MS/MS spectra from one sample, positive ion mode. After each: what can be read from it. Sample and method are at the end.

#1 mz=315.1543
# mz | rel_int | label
105.0336 | 243 | C7H5O+
105.0694 | 42 | C8H9+
110.0686 | 40 | 
149.0594 | 999 | C9H9O2+
150.0645 | 191 | 
173.1259 | 43 | 
177.0923 | 42 | 
229.1124 | 45 | 
295.0771 | 62 | 
Interpretation: Tentative composition C17H24NaO4+. Confidence 0.54. It comes off at 0.8 min.
Chance of each structure for C17H24O4 [M+Na]+: 2-octanoyloxyethyl benzoate, CCCCCCCC(=O)OCCOC(=O)c1ccccc1: 0.19; 2-(2-ethylhexanoyloxy)ethyl benzoate, CCCCC(CC)C(=O)OCCOC(=O)c1ccccc1: 0.05; something else: 0.76

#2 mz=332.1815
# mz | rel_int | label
105.0339 | 505 | C7H5O+
106.0366 | 59 | 
149.0607 | 999 | C9H9O2+
150.0636 | 256 | 
163.0739 | 58 | C10H11O2+
203.0209 | 41 | 
Interpretation: Tentative composition C19H26NO4+. A better scan would help confirm this. Confidence 0.60. It comes off at 0.8 min.

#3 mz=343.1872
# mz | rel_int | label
105.0334 | 410 | C7H5O+
106.0375 | 50 | 
163.0756 | 999 | C10H11O2+
164.0779 | 152 | 
183.0987 | 210 | C10H15O3+
Interpretation: Tentative composition C21H27O4+. A better scan would help confirm this. Confidence 0.76. It comes off at 1.4 min.

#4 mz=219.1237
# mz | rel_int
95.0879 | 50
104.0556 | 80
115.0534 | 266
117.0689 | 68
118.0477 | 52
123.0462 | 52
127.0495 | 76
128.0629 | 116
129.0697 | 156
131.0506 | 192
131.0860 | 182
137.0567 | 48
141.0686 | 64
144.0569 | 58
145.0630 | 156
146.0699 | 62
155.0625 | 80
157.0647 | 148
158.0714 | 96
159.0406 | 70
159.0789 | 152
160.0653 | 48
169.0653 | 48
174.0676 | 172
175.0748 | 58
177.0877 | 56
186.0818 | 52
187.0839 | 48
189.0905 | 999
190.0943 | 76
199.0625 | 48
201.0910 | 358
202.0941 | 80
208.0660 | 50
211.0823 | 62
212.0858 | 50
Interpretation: Tentative composition C10H19O5+. A better scan would help confirm this. Much of the strong signal is not assigned to this ion. It comes off at 2.7 min.

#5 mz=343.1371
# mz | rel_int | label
105.0336 | 104 | C7H5O+
163.0758 | 288 | C10H11O2+
181.0502 | 999 | 
182.0534 | 141 | 
199.0618 | 81 | 
325.0922 | 108 | 
Interpretation: Tentative composition C17H19N4O4+. A better scan would help confirm this. Confidence 0.68. It comes off at 2.8 min.

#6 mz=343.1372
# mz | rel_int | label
105.0335 | 567 | C7H5O+
106.0380 | 107 | 
110.0695 | 42 | C5H8N3+
123.0487 | 46 | 
125.0925 | 40 | 
130.0528 | 44 | 
139.0386 | 42 | C7H7O3+
145.0474 | 44 | 
153.0528 | 77 | C8H9O3+
155.0705 | 96 | C8H11O3+
162.0675 | 42 | 
163.0763 | 999 | C10H11O2+
164.0787 | 132 | 
167.0278 | 42 | 
171.0681 | 46 | 
173.0998 | 46 | 
181.0489 | 723 | 
181.1190 | 44 | 
182.0515 | 123 | 
183.1474 | 42 | 
198.9958 | 48 | 
199.0582 | 188 | 
206.1248 | 61 | 
207.1436 | 42 | 
224.0458 | 46 | 
243.1491 | 50 | C15H19N2O+ (loss of C2N2O3)
255.0598 | 42 | 
257.0195 | 44 | 
257.0992 | 52 | C13H13N4O2+ (loss of C4H6O2)
283.1177 | 46 | C15H15N4O2+ (loss of C2H4O2)
307.1445 | 48 | 
313.1082 | 61 | 
325.0931 | 120 | 
341.1221 | 53 | 
341.1485 | 42 | 
341.1868 | 42 | 
Interpretation: Tentative composition C17H19N4O4+. A better scan would help confirm this. Confidence 0.64. It comes off at 2.8 min.

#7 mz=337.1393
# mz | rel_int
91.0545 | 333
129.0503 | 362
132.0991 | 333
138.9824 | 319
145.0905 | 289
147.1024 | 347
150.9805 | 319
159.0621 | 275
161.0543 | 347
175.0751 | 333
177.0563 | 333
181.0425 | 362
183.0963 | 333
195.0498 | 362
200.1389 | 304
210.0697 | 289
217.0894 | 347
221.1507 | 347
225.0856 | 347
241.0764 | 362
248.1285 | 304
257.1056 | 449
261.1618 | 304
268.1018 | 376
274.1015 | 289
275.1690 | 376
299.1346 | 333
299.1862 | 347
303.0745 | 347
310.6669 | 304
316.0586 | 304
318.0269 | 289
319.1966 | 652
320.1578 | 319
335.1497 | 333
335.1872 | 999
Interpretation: Tentative composition C19H22NaO4+. Another ion of the same compound would help confirm this. It comes off at 3.1 min.

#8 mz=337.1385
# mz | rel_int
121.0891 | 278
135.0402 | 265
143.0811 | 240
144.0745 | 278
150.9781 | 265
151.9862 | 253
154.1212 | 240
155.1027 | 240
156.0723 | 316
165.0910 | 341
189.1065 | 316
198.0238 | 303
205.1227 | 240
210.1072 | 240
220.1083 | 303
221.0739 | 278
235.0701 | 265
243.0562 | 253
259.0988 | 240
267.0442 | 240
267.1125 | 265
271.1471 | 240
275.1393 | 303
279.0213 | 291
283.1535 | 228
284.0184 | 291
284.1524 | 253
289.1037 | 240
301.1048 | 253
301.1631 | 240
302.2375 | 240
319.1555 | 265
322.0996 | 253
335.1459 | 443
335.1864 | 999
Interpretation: Tentative composition C19H22NaO4+. Another ion of the same compound would help confirm this. It comes off at 3.1 min.

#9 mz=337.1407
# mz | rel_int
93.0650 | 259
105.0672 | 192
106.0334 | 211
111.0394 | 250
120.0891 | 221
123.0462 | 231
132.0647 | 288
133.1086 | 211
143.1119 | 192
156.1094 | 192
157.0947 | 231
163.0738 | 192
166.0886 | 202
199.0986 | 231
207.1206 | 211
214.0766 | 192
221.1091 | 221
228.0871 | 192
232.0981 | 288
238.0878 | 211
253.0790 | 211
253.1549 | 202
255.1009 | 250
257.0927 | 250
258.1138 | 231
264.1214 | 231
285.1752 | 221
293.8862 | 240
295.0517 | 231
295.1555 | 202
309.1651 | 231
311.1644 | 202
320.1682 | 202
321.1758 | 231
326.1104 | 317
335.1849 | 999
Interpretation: Composition C19H22NaO4+; not identified further. Another ion of the same compound would help confirm this. It comes off at 3.3 min.

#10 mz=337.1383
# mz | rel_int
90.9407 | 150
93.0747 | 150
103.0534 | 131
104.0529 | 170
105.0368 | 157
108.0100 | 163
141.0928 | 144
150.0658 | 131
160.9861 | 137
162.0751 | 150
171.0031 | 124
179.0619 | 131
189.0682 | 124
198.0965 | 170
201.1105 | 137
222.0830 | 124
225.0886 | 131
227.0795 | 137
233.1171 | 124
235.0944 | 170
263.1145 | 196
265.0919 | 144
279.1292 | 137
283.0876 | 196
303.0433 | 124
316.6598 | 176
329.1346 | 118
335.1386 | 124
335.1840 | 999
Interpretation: Tentative composition C19H22NaO4+. Another ion of the same compound would help confirm this. It comes off at 3.3 min.

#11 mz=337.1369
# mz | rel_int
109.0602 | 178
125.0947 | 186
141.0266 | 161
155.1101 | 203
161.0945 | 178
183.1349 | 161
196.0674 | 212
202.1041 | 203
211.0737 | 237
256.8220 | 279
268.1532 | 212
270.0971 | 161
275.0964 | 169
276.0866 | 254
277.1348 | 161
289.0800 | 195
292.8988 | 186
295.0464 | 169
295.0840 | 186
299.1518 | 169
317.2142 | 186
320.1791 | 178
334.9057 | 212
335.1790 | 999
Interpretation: Tentative composition C19H22NaO4+. Another ion of the same compound would help confirm this. It comes off at 3.6 min.

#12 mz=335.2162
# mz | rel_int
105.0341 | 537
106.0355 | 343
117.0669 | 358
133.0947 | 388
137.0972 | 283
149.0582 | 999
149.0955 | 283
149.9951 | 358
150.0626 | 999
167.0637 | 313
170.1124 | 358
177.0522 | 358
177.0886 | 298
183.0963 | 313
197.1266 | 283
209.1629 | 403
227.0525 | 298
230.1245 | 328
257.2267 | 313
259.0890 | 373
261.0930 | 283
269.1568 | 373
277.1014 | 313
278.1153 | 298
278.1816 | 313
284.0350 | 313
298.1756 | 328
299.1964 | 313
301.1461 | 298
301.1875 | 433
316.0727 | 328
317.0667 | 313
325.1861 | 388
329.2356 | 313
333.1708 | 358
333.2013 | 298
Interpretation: Tentative composition C18H32NaO4+. Another ion of the same compound would help confirm this. It comes off at 3.7 min.

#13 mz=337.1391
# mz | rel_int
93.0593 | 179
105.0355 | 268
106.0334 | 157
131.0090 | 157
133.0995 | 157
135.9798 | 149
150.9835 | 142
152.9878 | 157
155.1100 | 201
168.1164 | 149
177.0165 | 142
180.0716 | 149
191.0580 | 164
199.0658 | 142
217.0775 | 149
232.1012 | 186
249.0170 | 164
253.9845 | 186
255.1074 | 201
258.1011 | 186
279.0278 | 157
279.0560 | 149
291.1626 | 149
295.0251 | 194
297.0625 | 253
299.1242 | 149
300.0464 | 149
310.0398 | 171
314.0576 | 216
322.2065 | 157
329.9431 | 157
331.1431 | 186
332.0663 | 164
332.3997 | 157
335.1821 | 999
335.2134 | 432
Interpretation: Tentative composition C19H22NaO4+. Another ion of the same compound would help confirm this. It comes off at 3.8 min.

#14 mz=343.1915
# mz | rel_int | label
105.0347 | 401 | C7H5O+
106.0365 | 43 | 
125.0613 | 45 | 
127.0031 | 43 | C5H3O4+
129.0909 | 43 | C7H13O2+
149.0542 | 81 | 
155.1059 | 60 | C9H15O2+
163.0753 | 999 | C10H11O2+
164.0790 | 177 | 
165.0806 | 56 | 
173.1206 | 41 | 
191.1542 | 45 | 
203.1427 | 62 | C14H19O+
209.0278 | 45 | 
219.0240 | 43 | 
221.0708 | 41 | 
238.1250 | 56 | 
240.2312 | 43 | 
246.1187 | 56 | 
260.1654 | 47 | 
275.0864 | 43 | 
280.1481 | 41 | 
298.2171 | 47 | 
304.1344 | 43 | 
307.1922 | 83 | 
308.1871 | 43 | 
341.0629 | 41 | 
341.2715 | 66 | 
Interpretation: Tentative composition C21H27O4+. Confidence 0.60. It comes off at 4.3 min.

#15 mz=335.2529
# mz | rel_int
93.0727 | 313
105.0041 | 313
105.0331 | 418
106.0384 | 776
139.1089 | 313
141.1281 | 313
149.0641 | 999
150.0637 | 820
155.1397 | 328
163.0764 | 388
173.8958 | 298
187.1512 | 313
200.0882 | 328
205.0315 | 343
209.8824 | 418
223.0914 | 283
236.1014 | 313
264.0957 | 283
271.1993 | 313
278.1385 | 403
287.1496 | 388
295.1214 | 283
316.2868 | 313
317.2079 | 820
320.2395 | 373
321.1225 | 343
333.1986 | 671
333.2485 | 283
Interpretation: Tentative composition C19H36NaO3+. Another ion of the same compound would help confirm this. It comes off at 4.8 min.

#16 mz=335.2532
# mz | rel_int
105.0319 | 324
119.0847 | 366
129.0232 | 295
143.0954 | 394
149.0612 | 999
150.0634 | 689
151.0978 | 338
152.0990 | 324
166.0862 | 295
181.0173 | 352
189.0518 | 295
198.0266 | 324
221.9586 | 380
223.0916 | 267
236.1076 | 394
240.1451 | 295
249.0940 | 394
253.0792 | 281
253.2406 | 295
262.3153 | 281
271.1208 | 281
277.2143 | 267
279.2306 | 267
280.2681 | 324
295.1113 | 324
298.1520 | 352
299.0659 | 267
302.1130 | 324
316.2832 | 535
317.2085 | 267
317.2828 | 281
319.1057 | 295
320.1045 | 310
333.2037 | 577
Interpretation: Tentative composition C19H36NaO3+. Another ion of the same compound would help confirm this. It comes off at 4.8 min.

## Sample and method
Organism: Homo sapiens
Mass spectrometer: maXis
Material: skin swab
Title: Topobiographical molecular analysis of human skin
